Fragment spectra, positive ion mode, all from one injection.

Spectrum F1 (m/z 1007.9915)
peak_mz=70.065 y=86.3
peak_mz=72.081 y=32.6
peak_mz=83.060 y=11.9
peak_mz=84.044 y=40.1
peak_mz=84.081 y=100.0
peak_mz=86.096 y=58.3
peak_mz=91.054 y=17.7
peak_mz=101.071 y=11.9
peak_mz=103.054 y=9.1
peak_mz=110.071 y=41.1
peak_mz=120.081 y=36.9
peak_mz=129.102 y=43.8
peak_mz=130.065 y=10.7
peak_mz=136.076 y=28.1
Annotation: Low-mass fragments fit 136.076 C8H10NO+, 130.065 C9H8N+, 129.102 C6H13N2O+, 120.081 C8H10N+, 110.071 C5H8N3+, 103.054 C8H7+, 101.071 C4H9N2O+, 91.054 C7H7+, 86.096 C5H12N+, 84.081 C5H10N+, 84.044 C4H6NO+, 83.060 C4H7N2+, 72.081 C4H10N+, 70.065 C4H8N+. Eluted at 355 s.

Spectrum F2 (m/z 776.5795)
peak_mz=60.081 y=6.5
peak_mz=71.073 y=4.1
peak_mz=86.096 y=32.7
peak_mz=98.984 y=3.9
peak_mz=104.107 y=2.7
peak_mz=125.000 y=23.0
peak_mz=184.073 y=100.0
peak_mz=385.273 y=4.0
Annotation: Likely formula C42H82NO9P ([M+H]+, ion C42H83NO9P+). Class: Glycerophospholipids. Eluted at 252 s.
Peaks: 60.081: C3H10N+ | 86.096: C5H12N+ | 125.000: C2H6O4P+ | 184.073: C5H15NO4P+

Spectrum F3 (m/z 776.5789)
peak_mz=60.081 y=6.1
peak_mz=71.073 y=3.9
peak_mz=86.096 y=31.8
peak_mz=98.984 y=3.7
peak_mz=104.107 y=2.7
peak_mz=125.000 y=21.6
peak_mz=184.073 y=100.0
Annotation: Likely formula C42H82NO9P ([M+H]+, ion C42H83NO9P+). Class: Glycerophospholipids. Eluted at 339 s.
Peaks: 60.081: C3H10N+ | 86.096: C5H12N+ | 125.000: C2H6O4P+ | 184.073: C5H15NO4P+

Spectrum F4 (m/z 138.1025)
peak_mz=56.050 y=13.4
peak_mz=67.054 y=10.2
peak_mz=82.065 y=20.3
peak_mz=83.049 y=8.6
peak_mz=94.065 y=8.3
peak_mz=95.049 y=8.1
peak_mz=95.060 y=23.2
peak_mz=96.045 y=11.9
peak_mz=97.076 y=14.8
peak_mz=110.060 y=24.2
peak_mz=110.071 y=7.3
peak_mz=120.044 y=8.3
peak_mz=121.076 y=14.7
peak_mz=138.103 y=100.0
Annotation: Composition C7H12N3+; not identified further. Eluted at 222 s.
Peaks: 56.050: C3H6N+ (loss of C4H6N2) | 67.054: C5H7+ (loss of C2H5N3) | 82.065: C5H8N+ (loss of C2H4N2) | 94.065: C6H8N+ (loss of CH4N2) | 95.060: C5H7N2+ (loss of C2H5N) | 97.076: C5H9N2+ (loss of C2H3N) | 110.071: C5H8N3+ (loss of C2H4) | 121.076: C7H9N2+ (loss of NH3) | 138.103: C7H12N3+ (precursor)

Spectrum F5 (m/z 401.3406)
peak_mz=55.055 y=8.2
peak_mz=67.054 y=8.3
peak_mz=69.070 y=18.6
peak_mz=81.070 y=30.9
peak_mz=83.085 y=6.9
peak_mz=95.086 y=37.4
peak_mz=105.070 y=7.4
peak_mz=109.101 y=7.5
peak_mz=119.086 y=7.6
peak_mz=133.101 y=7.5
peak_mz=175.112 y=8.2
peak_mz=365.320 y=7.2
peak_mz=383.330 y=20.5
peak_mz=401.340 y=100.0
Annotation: Tentatively 7-Oxocholesterol, CC(C)CCCC(C)C1CCC2C3C(=O)C=C4CC(O)CCC4(C)C3CCC12C or a related isomer (C27H44O2, [M+H]+). Class: Steroids and steroid derivatives. Eluted at 392 s.
Peaks: 55.055: C4H7+ | 67.054: C5H7+ | 69.070: C5H9+ | 81.070: C6H9+ | 83.085: C6H11+ | 95.086: C7H11+ | 105.070: C8H9+ | 109.101: C8H13+ | 119.086: C9H11+ | 133.101: C10H13+ | 175.112: C12H15O+ | 365.320: C27H41+ (loss of 2 H2O) | 383.330: C27H43O+ (loss of H2O) | 401.340: C27H45O2+ (precursor)

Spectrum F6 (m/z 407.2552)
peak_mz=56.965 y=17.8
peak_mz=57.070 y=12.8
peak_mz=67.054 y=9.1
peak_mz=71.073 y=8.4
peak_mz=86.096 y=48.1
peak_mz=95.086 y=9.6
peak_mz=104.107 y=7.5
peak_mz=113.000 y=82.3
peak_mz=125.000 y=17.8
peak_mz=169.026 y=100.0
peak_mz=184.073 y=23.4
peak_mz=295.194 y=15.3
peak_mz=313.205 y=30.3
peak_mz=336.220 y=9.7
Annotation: Low-mass fragments fit 104.107 C5H14NO+, 95.086 C7H11+, 86.096 C5H12N+, 67.054 C5H7+, 57.070 C4H9+. Eluted at 354 s.

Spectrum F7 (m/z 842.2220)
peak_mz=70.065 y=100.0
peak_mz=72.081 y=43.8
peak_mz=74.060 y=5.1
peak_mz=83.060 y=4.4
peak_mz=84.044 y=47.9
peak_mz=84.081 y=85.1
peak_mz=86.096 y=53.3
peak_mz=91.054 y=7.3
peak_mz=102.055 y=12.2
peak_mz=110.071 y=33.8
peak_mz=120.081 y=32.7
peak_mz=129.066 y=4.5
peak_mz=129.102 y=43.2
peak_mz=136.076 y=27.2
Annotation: Low-mass fragments fit 136.076 C8H10NO+, 129.102 C6H13N2O+, 120.081 C8H10N+, 110.071 C5H8N3+, 102.055 C4H8NO2+, 91.054 C7H7+, 86.096 C5H12N+, 84.081 C5H10N+, 84.044 C4H6NO+, 74.060 C3H8NO+, 72.081 C4H10N+, 70.065 C4H8N+. Eluted at 363 s.

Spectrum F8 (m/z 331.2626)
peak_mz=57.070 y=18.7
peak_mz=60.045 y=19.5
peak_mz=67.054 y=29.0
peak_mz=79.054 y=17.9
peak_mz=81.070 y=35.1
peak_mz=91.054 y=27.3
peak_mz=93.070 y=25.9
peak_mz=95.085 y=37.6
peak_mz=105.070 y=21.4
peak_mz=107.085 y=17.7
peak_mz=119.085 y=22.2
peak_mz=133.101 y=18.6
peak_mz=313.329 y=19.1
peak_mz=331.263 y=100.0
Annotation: A weak lead: FA 22:4;O, C22H36O3, [M+H-H2O]+. Eluted at 200 s.
Peaks: 57.070: C4H9+ | 67.054: C5H7+ | 79.054: C6H7+ | 81.070: C6H9+ | 91.054: C7H7+ | 93.070: C7H9+ | 95.085: C7H11+ | 105.070: C8H9+ | 107.085: C8H11+ | 119.085: C9H11+ | 133.101: C10H13+ | 331.263: C22H35O2+ (precursor)

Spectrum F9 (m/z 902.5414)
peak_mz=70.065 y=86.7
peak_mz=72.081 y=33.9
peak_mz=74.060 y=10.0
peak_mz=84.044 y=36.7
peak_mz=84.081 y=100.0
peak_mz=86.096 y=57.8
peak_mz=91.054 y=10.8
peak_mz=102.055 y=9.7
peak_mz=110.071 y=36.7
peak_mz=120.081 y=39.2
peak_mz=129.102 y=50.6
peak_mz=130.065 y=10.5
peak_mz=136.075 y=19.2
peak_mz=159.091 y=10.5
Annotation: Low-mass fragments fit 159.091 C10H11N2+, 136.075 C8H10NO+, 130.065 C9H8N+, 129.102 C6H13N2O+, 120.081 C8H10N+, 110.071 C5H8N3+, 102.055 C4H8NO2+, 91.054 C7H7+, 86.096 C5H12N+, 84.081 C5H10N+, 84.044 C4H6NO+, 74.060 C3H8NO+, 72.081 C4H10N+, 70.065 C4H8N+. Eluted at 360 s.

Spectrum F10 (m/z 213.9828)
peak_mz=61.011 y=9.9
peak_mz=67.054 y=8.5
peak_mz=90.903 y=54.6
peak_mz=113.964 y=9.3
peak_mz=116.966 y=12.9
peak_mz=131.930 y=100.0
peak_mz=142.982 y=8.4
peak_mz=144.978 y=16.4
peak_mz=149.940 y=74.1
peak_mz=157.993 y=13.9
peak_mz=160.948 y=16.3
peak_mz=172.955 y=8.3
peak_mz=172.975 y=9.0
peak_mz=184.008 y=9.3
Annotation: Likely inorganic or metal-containing ion. Eluted at 405 s.

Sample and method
Sample origin: Mus musculus
MS platform: Q Exactive
Study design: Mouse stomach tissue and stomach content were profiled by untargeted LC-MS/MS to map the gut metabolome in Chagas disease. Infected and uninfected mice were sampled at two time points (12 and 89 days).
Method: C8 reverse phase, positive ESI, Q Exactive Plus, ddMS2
Health: uninfected
Time: 89 days
Material: stomach tissue
Stomach position: right
Project: Mice GIMap Stomach Positive
